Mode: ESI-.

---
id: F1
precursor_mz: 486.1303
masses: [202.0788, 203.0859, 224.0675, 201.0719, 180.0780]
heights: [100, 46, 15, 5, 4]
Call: Ranked ion formulas (unconfirmed): C26H20N3O7-, score 0.57. The first would be C26H21N3O7 as [M-H]-. Assuming C26H20N3O7-: assigned ions: 224.0675 C9H10N3O4-, 180.0780 C8H10N3O2-. Eluted at 4.0 min. CE 30.

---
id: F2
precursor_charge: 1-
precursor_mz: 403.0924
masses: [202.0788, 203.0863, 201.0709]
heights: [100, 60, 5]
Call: Ranked ion formulas (unconfirmed): C14H19N4O8S-, score 0.56. The first would be C14H20N4O8S as [M-H]-. Eluted at 3.9 min. CE 30.

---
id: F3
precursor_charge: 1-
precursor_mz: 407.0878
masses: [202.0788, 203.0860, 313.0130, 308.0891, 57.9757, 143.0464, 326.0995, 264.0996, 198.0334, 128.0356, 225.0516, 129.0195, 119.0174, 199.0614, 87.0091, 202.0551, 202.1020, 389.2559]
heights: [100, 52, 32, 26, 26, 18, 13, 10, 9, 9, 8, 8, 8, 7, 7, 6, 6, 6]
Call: Ranked ion formulas (unconfirmed): C13H19N4O9S-, score 0.32. Eluted at 3.9 min. CE 30.

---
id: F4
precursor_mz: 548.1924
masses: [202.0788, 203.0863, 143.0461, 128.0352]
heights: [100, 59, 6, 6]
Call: No confident match or formula. Eluted at 3.9 min. CE 30.

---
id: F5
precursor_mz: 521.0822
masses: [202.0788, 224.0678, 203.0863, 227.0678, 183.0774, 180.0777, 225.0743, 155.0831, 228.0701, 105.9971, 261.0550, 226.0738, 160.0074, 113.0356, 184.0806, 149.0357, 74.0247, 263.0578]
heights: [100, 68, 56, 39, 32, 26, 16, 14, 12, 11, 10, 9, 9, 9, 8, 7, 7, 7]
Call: Not annotated. The spectrum may be mixed. Eluted at 3.9 min. CE 30.

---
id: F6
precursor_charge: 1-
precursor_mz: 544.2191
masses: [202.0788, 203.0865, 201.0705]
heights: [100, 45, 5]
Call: Ranked ion formulas (unconfirmed): C28H34NO10-, score 0.68. The first would be C28H35NO10 as [M-H]-. Eluted at 3.9 min. CE 30.

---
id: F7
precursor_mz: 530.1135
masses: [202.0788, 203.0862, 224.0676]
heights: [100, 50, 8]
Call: Unknown. Eluted at 4.0 min. CE 30.

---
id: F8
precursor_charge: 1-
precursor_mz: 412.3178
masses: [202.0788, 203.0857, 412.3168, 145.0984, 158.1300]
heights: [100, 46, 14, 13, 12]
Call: Unassigned. Eluted at 3.9 min. CE 30.

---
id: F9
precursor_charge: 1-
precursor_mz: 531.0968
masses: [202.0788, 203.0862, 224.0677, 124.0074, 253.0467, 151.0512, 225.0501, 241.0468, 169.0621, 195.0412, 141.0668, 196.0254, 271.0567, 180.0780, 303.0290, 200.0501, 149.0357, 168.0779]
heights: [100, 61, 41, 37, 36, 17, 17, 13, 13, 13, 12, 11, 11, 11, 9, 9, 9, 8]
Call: No annotation. Eluted at 4.0 min. CE 30.

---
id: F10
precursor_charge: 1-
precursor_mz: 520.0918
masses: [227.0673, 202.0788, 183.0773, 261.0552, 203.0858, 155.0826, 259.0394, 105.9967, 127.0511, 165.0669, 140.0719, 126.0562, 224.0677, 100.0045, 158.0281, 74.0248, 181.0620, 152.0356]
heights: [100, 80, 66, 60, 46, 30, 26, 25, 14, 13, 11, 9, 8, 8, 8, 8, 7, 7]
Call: No confident match or formula. Eluted at 4.0 min. CE 30.

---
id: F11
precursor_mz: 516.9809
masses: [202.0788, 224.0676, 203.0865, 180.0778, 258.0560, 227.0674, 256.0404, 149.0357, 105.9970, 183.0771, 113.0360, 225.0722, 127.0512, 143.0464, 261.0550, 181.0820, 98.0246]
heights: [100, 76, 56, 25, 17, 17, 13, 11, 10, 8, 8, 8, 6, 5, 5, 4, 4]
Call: Unassigned. The spectrum may be mixed. Eluted at 4.0 min. CE 30.

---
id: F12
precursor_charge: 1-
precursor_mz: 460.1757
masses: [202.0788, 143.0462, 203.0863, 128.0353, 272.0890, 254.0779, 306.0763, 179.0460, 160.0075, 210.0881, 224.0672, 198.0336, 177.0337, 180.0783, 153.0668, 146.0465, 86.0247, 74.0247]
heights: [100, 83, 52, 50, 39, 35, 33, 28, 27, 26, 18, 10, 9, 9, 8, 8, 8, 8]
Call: Ion formula probably C19H30N3O8S-. Likely class: Carboxylic acids and derivatives. (p = 0.53). Eluted at 3.9 min. CE 30.
Assigned peaks: 306.0763 = C10H16N3O6S-; 272.0890 = C10H14N3O6-; 254.0779 = C10H12N3O5-; 224.0672 = C9H10N3O4-; 210.0881 = C9H12N3O3-; 198.0336 = C7H8N3O2S-; 180.0783 = C8H10N3O2-; 179.0460 = C8H7N2O3-; 160.0075 = C5H6NO3S-; 153.0668 = C7H9N2O2-; 146.0465 = C5H8NO4-; 143.0462 = C5H7N2O3-; 128.0353 = C5H6NO3-; 86.0247 = C3H4NO2-; 74.0247 = C2H4NO2-

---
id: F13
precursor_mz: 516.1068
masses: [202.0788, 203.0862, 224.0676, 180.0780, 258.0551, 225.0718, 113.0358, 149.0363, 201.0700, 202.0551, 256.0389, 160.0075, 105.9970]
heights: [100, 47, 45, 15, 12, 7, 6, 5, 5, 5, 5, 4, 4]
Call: Ion formula probably C18H23N6O8S2-. The selected precursor is its M+1 isotope peak. (p = 0.73) The spectrum may be mixed. Eluted at 3.9 min. CE 30.

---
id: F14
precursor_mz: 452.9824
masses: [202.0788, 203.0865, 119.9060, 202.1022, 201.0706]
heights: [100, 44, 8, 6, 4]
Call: Probably not a sample metabolite as such: copper adduct ion, CuC10H17N3O11Cl-. (p = 0.62) The spectrum may be mixed. Eluted at 4.0 min. CE 30.

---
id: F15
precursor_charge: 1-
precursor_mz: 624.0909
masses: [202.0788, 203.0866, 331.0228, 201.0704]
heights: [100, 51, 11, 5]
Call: Ranked ion formulas (unconfirmed): C29H23NO13P-, score 0.38. Eluted at 4.0 min. CE 30.

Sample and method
MS platform: Thermo Orbitrap Exploris 120
Sample: run type: pooled QC; material: Tumor cells; chromatography: HILIC; ACQUITY UPLC BEH Amide (150 x 2.1 mm, 1.7 μm)
Dataset: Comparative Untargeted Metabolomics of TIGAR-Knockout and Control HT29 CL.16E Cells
